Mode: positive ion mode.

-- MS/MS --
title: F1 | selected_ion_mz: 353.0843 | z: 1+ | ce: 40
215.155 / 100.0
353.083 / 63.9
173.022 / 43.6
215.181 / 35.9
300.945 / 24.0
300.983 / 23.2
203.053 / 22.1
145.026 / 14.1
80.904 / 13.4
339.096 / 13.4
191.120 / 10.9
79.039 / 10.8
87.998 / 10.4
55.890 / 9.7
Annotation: Mass differences fit C6H12O6 to 173.022. By mass alone: 79.039 C2H7O3+. No confident formula. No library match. The spectrum may be mixed. Elutes at 3.6 min.

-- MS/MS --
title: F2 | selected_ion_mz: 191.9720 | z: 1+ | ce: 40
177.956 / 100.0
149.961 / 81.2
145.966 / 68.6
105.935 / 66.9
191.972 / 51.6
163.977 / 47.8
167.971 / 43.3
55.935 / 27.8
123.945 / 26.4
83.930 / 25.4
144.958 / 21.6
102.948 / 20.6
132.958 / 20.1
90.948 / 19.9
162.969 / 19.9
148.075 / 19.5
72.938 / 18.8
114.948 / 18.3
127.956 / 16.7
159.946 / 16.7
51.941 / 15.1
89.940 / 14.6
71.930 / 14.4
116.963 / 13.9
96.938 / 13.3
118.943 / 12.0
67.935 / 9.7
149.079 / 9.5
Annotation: Likely inorganic or metal-containing ion. The spectrum may be mixed. Elutes at 3.6 min.

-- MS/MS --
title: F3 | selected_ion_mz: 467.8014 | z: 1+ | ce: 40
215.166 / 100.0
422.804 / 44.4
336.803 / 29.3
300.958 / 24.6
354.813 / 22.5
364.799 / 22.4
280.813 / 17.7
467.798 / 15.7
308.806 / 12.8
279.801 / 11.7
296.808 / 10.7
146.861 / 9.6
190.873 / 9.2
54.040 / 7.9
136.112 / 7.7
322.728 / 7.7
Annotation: Likely inorganic or metal-containing ion. Elutes at 3.6 min.

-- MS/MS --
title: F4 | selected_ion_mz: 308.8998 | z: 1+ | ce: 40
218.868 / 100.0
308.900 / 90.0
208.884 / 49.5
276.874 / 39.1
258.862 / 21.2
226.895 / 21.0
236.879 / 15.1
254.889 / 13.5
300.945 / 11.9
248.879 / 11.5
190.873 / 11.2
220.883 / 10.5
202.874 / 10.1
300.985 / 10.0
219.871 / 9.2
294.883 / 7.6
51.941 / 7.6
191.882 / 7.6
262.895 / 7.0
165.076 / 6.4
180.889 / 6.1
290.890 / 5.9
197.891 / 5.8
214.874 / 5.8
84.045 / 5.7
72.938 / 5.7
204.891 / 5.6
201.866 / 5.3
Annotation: Likely inorganic or metal-containing ion. Elutes at 3.6 min.

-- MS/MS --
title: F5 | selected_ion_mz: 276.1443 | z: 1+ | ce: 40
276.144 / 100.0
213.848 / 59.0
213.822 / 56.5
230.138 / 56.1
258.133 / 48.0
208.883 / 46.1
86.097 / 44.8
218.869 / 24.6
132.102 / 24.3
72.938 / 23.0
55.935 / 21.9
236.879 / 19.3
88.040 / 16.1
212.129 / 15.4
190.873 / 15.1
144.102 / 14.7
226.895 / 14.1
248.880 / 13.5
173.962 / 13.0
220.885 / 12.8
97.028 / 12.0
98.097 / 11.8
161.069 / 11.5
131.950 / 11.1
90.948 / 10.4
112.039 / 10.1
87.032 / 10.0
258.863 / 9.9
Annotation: Tentative composition C12H22NO6+. Elutes at 3.6 min.

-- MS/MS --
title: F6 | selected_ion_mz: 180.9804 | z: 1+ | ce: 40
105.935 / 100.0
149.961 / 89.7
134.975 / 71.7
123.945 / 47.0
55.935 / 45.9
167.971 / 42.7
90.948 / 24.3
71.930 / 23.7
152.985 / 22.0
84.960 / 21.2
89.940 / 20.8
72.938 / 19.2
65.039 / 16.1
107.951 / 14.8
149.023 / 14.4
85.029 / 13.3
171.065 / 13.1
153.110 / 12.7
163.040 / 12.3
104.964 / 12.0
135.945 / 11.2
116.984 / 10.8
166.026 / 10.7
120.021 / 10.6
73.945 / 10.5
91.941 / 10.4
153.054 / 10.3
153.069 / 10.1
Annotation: Likely inorganic or metal-containing ion. The spectrum may be mixed. Elutes at 3.6 min.

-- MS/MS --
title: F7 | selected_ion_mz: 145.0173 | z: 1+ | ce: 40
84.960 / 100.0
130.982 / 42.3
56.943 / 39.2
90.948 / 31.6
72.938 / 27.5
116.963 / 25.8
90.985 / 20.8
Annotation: Likely inorganic or metal-containing ion. The spectrum may be mixed. Elutes at 3.6 min.

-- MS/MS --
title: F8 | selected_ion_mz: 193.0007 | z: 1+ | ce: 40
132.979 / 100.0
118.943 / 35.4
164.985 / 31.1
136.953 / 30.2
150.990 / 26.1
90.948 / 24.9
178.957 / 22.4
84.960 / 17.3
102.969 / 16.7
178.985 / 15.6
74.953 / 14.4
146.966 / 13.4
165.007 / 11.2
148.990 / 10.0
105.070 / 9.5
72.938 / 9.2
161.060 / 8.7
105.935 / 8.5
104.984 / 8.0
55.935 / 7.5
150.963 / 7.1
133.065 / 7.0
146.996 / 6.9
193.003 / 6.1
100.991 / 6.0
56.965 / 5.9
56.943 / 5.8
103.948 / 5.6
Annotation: Likely inorganic or metal-containing ion. The spectrum may be mixed. Elutes at 3.6 min.

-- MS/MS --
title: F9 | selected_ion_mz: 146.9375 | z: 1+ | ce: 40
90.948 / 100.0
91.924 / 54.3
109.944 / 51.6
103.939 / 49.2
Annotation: Likely inorganic or metal-containing ion. The spectrum may be mixed. Elutes at 3.7 min.

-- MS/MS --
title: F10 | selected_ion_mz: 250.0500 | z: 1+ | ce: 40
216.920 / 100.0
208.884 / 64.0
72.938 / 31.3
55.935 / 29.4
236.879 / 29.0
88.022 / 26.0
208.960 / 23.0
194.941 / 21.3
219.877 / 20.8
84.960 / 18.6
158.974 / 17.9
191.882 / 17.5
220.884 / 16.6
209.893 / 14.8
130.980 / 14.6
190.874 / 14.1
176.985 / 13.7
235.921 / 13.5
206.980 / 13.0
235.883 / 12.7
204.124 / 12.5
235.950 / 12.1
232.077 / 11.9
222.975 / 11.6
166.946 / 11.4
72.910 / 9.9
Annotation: Likely inorganic or metal-containing ion. The spectrum may be mixed. Elutes at 3.6 min.

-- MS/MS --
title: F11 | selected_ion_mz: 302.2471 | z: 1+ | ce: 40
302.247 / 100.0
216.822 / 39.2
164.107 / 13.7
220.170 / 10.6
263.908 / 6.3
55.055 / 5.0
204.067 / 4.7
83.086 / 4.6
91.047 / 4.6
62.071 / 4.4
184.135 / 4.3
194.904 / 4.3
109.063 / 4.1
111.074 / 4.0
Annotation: Tentative composition C20H32NO+. This scan alone may not settle the call. Elutes at 3.6 min.

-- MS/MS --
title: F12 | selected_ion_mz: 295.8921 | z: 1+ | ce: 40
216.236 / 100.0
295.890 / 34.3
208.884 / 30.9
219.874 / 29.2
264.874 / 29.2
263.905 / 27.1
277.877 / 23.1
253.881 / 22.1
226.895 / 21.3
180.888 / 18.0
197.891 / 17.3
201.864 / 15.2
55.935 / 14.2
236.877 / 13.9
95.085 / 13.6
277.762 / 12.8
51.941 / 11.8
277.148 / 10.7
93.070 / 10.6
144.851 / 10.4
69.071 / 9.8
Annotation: Likely inorganic or metal-containing ion. The spectrum may be mixed. Elutes at 3.7 min.

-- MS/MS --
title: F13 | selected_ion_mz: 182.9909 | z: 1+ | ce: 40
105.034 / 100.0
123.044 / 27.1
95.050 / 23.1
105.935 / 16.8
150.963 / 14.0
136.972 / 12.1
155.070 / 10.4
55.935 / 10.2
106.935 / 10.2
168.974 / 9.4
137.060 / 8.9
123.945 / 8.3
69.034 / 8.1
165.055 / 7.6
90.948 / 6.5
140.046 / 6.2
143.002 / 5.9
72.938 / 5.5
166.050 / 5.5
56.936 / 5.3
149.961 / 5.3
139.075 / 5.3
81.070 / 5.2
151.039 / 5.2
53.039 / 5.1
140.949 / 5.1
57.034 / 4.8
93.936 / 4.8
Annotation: No confident formula. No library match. The spectrum may be mixed. Elutes at 3.7 min.

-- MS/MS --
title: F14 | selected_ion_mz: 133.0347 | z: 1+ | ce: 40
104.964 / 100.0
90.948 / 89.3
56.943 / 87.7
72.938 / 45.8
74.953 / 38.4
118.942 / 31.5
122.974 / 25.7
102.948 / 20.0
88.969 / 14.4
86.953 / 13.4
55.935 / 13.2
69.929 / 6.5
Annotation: Likely inorganic or metal-containing ion. The spectrum may be mixed. Elutes at 3.6 min.

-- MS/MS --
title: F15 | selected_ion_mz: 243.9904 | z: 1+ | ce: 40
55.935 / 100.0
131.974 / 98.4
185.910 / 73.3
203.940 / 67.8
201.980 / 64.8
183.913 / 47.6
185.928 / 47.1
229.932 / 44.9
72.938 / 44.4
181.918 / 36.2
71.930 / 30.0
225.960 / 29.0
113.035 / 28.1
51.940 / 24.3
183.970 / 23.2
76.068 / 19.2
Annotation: Likely inorganic or metal-containing ion. Elutes at 3.6 min.

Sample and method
Organism: Triticum aestivum
Acquired on: Thermo Q Exactive HF-X Orbitrap
Material: grain
Method: positive polarity, C18
Strain: Zhengmai 7698
Extract: 80% methanol
This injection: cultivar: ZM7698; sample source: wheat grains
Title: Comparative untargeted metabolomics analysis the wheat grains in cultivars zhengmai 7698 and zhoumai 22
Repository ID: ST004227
